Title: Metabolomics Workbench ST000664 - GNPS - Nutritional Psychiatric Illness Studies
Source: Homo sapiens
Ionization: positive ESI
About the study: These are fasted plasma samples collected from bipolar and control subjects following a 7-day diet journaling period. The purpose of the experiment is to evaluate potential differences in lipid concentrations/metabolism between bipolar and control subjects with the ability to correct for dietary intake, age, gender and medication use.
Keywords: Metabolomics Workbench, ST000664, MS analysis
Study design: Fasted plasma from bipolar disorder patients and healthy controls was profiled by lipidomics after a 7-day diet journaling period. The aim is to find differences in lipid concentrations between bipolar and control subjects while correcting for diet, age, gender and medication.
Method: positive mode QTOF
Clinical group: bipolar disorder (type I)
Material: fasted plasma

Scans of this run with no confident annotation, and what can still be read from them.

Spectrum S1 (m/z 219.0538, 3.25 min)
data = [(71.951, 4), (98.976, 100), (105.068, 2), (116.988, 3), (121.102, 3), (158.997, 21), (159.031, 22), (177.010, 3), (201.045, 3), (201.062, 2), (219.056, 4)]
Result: Likely metal adduct ion.

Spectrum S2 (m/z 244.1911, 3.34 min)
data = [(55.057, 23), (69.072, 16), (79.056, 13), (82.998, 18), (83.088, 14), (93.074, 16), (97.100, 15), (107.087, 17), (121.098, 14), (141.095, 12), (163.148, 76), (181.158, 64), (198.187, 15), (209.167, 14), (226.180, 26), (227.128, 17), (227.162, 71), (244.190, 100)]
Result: Ion formula C13H26NO3+; adduct and structure open. This scan alone may not settle the call.

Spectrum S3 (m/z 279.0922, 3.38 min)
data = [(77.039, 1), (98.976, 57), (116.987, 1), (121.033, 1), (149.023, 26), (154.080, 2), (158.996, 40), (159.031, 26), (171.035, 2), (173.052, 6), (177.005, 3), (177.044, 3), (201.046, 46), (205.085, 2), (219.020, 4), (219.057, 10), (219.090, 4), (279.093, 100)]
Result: Ion formula C18H16OP+; adduct and structure open. Some main peaks are unassigned, so the spectrum may be mixed.

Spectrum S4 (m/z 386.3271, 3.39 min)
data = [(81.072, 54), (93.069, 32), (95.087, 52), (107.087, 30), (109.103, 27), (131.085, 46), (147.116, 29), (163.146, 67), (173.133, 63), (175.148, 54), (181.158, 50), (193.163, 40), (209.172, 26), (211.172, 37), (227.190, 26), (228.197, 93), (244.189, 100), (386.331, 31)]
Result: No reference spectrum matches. No formula scored well. By mass alone: 173.133 C13H17+.

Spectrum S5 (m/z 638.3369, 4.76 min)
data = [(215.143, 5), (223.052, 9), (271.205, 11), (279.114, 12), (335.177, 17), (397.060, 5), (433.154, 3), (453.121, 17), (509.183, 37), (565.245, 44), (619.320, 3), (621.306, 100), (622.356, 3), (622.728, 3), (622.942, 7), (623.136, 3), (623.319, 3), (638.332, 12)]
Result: Best ion formula, uncertain: C33H54NO7P2+.
Candidates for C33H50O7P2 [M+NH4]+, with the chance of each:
- CC(C)(C)c1ccc(OP2OCC3(CO2)COP(=O)(Oc2ccc(C(C)(C)C)cc2C(C)(C)C)OC3)c(C(C)(C)C)c1: 0.39
- not listed: 0.61
Fragment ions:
- 638.332 = C33H54NO7P2+ precursor
- 565.245 = C29H43O7P2+ loss of C4H11N
- 509.183 = C25H35O7P2+
- 453.121 = C21H27O7P2+
- 397.060 = C17H19O7P2+
- 271.205 = C19H27O+
- 215.143 = C15H19O+

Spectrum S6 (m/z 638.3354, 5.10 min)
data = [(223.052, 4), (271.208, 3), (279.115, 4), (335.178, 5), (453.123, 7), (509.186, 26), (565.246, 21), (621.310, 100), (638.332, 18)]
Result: Best ion formula, uncertain: C33H54NO7P2+.
Candidates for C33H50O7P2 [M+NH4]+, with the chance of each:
- CC(C)(C)c1ccc(OP2OCC3(CO2)COP(=O)(Oc2ccc(C(C)(C)C)cc2C(C)(C)C)OC3)c(C(C)(C)C)c1: 0.39
- not listed: 0.61
Fragment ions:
- 638.332 = C33H54NO7P2+ precursor
- 621.310 = C33H51O7P2+ loss of NH3
- 565.246 = C29H43O7P2+ loss of C4H11N
- 509.186 = C25H35O7P2+
- 453.123 = C21H27O7P2+

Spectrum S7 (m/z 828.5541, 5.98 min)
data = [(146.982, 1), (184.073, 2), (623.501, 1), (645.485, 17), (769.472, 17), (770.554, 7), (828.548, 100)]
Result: Ion formula C46H80NNaO8P+; adduct and structure open.

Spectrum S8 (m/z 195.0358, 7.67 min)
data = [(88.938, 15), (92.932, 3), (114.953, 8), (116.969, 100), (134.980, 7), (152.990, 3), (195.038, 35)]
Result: Likely inorganic or metal-containing ion.

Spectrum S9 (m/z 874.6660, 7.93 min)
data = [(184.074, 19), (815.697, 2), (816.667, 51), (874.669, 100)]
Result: Best ion formula, uncertain: C52H93NO7P+. This scan alone may not settle the call.
Fragment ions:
- 874.669 = C52H93NO7P+ precursor
- 184.074 = C5H15NO4P+

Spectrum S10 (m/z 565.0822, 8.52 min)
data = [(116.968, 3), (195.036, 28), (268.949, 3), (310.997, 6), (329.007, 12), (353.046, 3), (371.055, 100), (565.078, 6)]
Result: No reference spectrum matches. Tentative formulas, best first: C27H22N2O8PS+ (score 0.13, explains 100%).

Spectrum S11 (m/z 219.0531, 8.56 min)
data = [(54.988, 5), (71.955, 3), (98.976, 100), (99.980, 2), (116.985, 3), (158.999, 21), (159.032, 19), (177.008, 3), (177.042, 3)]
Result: Likely metal adduct ion.

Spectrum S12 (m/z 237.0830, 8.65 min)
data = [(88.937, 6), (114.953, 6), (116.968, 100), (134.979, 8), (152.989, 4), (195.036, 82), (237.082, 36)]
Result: Reads as calcium adduct ion (CaC8H21O3S+).

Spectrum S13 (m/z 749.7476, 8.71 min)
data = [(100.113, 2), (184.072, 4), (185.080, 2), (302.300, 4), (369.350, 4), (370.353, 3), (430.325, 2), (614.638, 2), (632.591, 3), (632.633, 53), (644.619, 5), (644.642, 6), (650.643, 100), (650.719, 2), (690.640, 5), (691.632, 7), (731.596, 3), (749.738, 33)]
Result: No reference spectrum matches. Tentative formulas, best first: C48H97N2O3+ (score 0.25, explains 53%).

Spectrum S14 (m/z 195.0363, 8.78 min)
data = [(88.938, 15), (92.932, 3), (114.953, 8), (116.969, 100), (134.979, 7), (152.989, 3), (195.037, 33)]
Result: Likely inorganic or metal-containing ion.

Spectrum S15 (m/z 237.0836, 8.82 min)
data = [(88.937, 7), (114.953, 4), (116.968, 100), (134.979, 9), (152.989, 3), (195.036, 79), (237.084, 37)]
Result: Reads as calcium adduct ion (CaC8H21O3S+).

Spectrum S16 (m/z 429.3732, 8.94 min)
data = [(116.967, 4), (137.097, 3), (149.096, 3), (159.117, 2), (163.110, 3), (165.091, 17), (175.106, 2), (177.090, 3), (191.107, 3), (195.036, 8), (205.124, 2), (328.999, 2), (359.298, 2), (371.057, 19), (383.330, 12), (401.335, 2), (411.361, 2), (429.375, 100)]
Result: Likely formula C29H48O2 ([M+H]+, ion C29H49O2+). This scan alone may not settle the call.
Candidates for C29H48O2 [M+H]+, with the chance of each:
- Cc1c(C)c2c(c(C)c1O)CCC(C)(C=CCC(C)CCCC(C)CCCC(C)C)O2: 0.23
- C=C(C)C(CCC(C)CCCC(C)C)CCC1(C)CCc2c(C)c(O)c(C)c(C)c2O1: 0.03
- not listed: 0.74
Fragment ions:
- 429.375 = C29H49O2+ precursor
- 411.361 = C29H47O+ loss of H2O
- 383.330 = C27H43O+ loss of C2H6O
- 359.298 = C24H39O2+ loss of C5H10
- 205.124 = C13H17O2+
- 191.107 = C12H15O2+
- 177.090 = C11H13O2+
- 165.091 = C10H13O2+
- 159.117 = C12H15+
- 149.096 = C10H13O+
- 137.097 = C9H13O+

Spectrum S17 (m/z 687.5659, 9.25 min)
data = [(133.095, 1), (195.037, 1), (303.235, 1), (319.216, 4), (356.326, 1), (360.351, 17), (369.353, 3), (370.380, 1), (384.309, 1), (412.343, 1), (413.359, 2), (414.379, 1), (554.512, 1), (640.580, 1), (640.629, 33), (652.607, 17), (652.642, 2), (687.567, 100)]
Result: Best ion formula, uncertain: C45H76NaO3+. Another ion of the same compound would help confirm this.

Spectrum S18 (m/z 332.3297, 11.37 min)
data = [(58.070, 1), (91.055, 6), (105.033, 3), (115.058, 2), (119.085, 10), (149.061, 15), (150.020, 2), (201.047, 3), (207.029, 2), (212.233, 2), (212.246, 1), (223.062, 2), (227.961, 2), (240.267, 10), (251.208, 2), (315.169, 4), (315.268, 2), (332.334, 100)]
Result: Best ion formula, uncertain: C23H42N+. This scan alone may not settle the call.

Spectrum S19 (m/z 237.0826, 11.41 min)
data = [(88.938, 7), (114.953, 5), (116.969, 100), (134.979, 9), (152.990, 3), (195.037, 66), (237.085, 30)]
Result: Reads as calcium adduct ion (CaC8H21O3S+).

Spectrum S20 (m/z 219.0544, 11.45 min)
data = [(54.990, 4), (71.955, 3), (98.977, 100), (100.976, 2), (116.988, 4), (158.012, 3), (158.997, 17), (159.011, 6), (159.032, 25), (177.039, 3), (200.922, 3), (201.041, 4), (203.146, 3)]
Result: Likely metal adduct ion.

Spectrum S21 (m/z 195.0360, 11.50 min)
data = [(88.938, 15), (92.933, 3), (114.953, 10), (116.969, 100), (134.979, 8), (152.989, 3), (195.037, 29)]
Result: Likely inorganic or metal-containing ion.

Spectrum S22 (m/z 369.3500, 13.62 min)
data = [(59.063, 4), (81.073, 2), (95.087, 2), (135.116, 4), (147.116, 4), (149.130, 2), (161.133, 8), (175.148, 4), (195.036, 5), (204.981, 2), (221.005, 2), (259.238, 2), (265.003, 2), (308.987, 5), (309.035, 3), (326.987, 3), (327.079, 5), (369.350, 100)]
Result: Best ion formula, uncertain: C27H45+.

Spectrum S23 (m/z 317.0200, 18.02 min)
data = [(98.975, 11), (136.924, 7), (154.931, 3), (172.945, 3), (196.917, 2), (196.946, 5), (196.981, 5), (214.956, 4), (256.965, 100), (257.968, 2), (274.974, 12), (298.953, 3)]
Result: Likely inorganic or metal-containing ion.

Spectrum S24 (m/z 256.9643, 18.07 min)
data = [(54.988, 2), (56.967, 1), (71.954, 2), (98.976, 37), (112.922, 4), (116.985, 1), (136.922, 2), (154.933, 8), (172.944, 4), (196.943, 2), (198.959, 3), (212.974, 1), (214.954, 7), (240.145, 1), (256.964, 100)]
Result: Likely inorganic or metal-containing ion.

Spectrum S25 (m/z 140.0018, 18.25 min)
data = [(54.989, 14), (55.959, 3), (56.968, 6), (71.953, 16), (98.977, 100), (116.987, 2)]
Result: Likely inorganic or metal-containing ion.
